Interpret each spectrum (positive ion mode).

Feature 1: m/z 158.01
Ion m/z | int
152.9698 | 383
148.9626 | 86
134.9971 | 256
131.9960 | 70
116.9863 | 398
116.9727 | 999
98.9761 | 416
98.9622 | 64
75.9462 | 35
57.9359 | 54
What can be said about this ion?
Reads as inorganic or metal-containing ion. Eluted at 9.1 min.

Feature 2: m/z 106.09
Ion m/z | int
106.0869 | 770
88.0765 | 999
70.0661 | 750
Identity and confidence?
Formula: undetermined. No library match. Eluted at 9.4 min.

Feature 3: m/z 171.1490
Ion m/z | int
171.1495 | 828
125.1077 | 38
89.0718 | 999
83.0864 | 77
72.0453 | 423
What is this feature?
Low-mass fragments fit 89.0718 C3H9N2O+, 83.0864 C6H11+, 72.0453 C3H6NO+. Formula: undetermined. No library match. Eluted at 9.0 min.

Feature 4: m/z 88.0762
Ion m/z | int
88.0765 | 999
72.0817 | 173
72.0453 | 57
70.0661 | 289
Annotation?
Low-mass fragments fit 72.0817 C4H10N+, 72.0453 C3H6NO+, 70.0661 C4H8N+. Formula: undetermined. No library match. Eluted at 9.2 min.

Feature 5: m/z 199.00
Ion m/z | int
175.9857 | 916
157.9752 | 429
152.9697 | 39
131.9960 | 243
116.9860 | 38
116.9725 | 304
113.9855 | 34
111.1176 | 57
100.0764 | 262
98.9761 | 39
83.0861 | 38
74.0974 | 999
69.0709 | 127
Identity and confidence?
Reads as metal adduct ion. Eluted at 9.1 min.

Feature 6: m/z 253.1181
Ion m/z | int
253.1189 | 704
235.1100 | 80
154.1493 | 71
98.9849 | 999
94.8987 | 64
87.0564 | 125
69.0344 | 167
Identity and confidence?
Low-mass fragments fit 87.0564 C3H7N2O+, 69.0344 C4H5O+. Formula: undetermined. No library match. Eluted at 9.6 min.

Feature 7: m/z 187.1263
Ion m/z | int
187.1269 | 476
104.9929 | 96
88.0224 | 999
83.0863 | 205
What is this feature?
Low-mass fragments fit 83.0863 C6H11+. Formula: undetermined. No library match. Eluted at 9.5 min.

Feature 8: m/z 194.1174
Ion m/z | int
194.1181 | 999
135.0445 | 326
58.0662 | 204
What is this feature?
Low-mass fragments fit 58.0662 C3H8N+. Formula: undetermined. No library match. Eluted at 9.0 min.

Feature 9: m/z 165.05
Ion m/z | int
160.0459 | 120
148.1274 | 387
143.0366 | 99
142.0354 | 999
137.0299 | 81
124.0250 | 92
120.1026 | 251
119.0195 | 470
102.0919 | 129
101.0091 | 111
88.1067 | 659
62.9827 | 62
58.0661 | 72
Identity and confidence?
Likely magnesium adduct ion: MgC6H9N2O2+. A better scan would help confirm this. Eluted at 8.8 min.

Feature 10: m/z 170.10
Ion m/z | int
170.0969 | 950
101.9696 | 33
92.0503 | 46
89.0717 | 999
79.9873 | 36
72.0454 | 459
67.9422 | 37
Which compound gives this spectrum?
Formula: undetermined. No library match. Eluted at 9.3 min.

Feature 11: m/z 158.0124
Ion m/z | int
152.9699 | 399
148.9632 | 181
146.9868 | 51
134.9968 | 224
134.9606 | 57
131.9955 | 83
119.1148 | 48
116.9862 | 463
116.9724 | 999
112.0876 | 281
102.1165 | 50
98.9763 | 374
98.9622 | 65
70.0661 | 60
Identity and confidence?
Reads as inorganic or metal-containing ion. Eluted at 9.3 min.

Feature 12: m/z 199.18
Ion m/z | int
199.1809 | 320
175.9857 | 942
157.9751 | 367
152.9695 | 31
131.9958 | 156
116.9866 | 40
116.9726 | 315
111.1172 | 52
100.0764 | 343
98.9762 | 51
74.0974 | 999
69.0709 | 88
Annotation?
Low-mass fragments fit 111.1172 C8H15+, 100.0764 C5H10NO+, 74.0974 C4H12N+, 69.0709 C5H9+. Formula: undetermined. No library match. Eluted at 8.9 min.

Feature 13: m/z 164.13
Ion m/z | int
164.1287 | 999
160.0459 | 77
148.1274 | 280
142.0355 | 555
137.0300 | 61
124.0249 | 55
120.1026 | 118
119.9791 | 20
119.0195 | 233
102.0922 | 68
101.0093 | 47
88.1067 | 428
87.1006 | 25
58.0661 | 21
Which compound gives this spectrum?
Low-mass fragments fit 120.1026 C5H14NO2+, 102.0922 C5H12NO+. Formula: undetermined. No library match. Eluted at 8.8 min.

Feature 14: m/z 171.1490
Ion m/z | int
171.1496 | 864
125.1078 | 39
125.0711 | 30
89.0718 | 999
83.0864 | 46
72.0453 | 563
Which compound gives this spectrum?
Low-mass fragments fit 89.0718 C3H9N2O+, 72.0453 C3H6NO+. Formula: undetermined. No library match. Eluted at 9.5 min.

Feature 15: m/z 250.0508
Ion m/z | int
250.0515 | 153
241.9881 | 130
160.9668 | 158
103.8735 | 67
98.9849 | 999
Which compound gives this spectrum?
Reads as inorganic or metal-containing ion. Eluted at 9.5 min.

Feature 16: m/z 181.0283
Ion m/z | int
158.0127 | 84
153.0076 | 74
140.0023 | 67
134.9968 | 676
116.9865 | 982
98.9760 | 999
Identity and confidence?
Likely calcium adduct ion: CaC9H10Na+. Eluted at 9.2 min.

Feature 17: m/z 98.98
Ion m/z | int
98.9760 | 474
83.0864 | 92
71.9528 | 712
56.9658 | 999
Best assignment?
Reads as inorganic or metal-containing ion. Eluted at 8.8 min.

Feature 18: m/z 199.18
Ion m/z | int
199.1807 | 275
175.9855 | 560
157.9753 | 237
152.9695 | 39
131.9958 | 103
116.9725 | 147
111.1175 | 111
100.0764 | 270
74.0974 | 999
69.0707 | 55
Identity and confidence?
Low-mass fragments fit 111.1175 C8H15+, 74.0974 C4H12N+, 69.0707 C5H9+. Formula: undetermined. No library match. Eluted at 9.4 min.

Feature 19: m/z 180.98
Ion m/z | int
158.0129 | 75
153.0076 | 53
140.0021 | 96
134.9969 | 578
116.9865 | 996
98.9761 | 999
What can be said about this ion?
Likely calcium adduct ion: CaC4H3N3O3+. Eluted at 9.2 min.

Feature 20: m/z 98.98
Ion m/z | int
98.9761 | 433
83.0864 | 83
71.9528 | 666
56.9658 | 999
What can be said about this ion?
Reads as inorganic or metal-containing ion. Eluted at 9.3 min.

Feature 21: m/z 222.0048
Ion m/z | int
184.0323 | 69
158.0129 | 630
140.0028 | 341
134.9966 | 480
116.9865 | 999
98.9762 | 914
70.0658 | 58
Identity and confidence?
Likely calcium adduct ion: CaC5H10O7+. Eluted at 8.8 min.

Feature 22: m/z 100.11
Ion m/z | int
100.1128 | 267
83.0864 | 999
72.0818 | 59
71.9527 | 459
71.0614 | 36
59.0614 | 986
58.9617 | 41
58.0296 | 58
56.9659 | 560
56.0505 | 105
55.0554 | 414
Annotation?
Formula: undetermined. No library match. Eluted at 8.9 min.

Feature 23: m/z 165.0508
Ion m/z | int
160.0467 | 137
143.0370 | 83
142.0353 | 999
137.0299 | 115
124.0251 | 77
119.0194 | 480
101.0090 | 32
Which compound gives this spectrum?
Likely magnesium adduct ion: MgC6H9N2O2+. Eluted at 9.5 min.

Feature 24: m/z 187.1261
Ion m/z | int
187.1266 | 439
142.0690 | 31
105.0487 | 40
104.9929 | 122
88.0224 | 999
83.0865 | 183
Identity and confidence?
Low-mass fragments fit 83.0865 C6H11+. Formula: undetermined. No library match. Eluted at 8.9 min.

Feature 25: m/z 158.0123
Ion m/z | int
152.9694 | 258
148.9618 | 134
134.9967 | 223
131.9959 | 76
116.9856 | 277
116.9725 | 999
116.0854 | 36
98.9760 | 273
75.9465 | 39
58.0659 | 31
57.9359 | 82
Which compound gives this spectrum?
Reads as inorganic or metal-containing ion. Eluted at 8.9 min.

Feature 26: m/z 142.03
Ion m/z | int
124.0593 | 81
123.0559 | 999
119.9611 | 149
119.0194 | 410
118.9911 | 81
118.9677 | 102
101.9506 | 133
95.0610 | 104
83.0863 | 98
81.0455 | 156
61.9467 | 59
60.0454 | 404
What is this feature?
Low-mass fragments fit 95.0610 C5H7N2+, 81.0455 C4H5N2+. Formula: undetermined. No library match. Eluted at 8.8 min.

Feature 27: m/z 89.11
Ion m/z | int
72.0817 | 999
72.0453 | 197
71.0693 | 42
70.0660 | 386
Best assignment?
Low-mass fragments fit 72.0817 C4H10N+. Formula: undetermined. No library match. Eluted at 9.2 min.

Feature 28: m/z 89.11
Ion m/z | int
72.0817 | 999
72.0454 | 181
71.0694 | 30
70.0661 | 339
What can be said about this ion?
Low-mass fragments fit 72.0817 C4H10N+. Formula: undetermined. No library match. Eluted at 8.9 min.

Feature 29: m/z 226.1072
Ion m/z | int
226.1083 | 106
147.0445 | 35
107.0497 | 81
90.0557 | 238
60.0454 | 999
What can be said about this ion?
Low-mass fragments fit 90.0557 C3H8NO2+, 60.0454 C2H6NO+. Formula: undetermined. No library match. Eluted at 9.0 min.

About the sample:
Organism or sample type: Sphingomonas_sp
MS platform: Q Exactive
Preparation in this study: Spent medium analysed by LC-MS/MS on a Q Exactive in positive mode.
Material: spent medium
Method: Q Exactive, positive mode, LC-MS/MS
Strain: URHD0057
Treatment: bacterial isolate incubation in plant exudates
Project: Avena isolates exudates uptake
Keywords: Avena, isolates, exudates, uptake
